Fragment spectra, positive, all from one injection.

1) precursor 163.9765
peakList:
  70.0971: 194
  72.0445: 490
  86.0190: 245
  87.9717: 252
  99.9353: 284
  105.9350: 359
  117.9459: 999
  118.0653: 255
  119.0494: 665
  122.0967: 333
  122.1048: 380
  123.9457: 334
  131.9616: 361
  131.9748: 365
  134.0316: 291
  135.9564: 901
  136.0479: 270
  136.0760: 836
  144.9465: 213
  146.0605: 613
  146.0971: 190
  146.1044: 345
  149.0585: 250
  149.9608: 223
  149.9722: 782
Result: Reads as inorganic or metal-containing ion. Elutes at 14.5 min.

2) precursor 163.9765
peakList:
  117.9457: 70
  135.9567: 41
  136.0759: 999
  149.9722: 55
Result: Reads as inorganic or metal-containing ion. A better scan would help confirm this. Elutes at 14.3 min.

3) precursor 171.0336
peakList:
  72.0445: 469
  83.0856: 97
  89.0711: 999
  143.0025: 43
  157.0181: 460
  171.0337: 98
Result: Reads as calcium adduct ion (CaC7H10NNa+). A better scan would help confirm this. Elutes at 14.5 min.

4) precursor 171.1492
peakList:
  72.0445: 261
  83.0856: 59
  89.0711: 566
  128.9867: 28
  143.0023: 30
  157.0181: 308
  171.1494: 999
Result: Tentatively 3-Cyclohexyl-1,1-dimethylurea, CN(C)C(=O)NC1CCCCC1 (C9H18N2O, [M+H]+). Elutes at 14.5 min.
Ranked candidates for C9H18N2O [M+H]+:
- 0.52 3-Cyclohexyl-1,1-dimethylurea, CN(C)C(=O)NC1CCCCC1
- 0.48 other
Fragment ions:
- 171.1494: precursor
- 89.0711: C3H9N2O+
- 83.0856: C6H11+
- 72.0445: C3H6NO+

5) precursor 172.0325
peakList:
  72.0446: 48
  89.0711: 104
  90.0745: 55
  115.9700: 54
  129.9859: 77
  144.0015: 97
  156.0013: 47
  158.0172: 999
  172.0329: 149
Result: Reads as metal adduct ion. Elutes at 14.4 min.

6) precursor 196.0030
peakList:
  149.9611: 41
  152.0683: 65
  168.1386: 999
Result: Reads as iron adduct ion (FeC4H12O5+). A better scan would help confirm this. Elutes at 14.5 min.

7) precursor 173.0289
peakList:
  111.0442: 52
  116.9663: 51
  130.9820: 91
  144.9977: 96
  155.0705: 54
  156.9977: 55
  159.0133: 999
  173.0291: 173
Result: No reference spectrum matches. No formula scored well. Elutes at 14.4 min.

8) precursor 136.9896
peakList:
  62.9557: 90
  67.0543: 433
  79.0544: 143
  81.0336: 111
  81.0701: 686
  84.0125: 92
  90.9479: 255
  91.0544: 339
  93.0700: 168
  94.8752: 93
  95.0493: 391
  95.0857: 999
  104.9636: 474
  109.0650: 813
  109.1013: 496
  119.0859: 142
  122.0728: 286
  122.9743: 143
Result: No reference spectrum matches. No formula scored well. Neutral losses: CH4O to 104.9636, C2H6O to 90.9479. Elutes at 14.4 min.

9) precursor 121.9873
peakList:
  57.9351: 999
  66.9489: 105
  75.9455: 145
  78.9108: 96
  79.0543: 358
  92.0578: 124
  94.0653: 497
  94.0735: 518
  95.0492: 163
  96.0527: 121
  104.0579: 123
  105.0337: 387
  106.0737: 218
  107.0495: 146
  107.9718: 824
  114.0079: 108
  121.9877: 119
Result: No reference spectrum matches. No formula scored well. Neutral losses: C2H6O to 75.9455. Elutes at 14.6 min.

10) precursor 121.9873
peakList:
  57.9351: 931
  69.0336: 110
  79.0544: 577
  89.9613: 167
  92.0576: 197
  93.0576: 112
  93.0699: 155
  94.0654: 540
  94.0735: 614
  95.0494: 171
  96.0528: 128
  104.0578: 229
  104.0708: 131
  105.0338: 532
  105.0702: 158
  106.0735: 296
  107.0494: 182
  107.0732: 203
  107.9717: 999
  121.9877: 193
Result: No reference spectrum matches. No formula scored well. Neutral losses: CH4O to 89.9613. Elutes at 14.4 min.

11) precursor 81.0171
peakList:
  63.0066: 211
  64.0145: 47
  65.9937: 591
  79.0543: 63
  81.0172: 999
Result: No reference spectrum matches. No formula scored well. Neutral losses: H2O to 63.0066. Elutes at 14.3 min.

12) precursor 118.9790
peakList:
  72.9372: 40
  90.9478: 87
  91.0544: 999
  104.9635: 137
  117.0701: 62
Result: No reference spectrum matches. No formula scored well. Elutes at 14.4 min.

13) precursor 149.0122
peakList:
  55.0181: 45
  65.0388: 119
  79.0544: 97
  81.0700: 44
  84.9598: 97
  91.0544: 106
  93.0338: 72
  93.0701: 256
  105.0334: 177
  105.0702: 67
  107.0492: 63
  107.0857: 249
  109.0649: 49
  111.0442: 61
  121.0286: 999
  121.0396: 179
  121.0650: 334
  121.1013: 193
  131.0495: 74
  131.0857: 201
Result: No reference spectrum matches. No formula scored well. Elutes at 14.5 min.

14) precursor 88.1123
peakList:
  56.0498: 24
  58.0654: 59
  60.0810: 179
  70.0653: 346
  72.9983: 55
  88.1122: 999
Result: Ion C5H14N+, likely [M+H]+ of C5H13N; structure open. Elutes at 14.4 min.

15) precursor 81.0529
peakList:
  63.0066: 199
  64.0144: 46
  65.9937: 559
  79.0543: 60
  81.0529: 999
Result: Best ion formula, uncertain: C5H6N+. The selected precursor is its M+1 isotope peak. Elutes at 14.3 min.

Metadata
Acquired on: Q Exactive HF
Sample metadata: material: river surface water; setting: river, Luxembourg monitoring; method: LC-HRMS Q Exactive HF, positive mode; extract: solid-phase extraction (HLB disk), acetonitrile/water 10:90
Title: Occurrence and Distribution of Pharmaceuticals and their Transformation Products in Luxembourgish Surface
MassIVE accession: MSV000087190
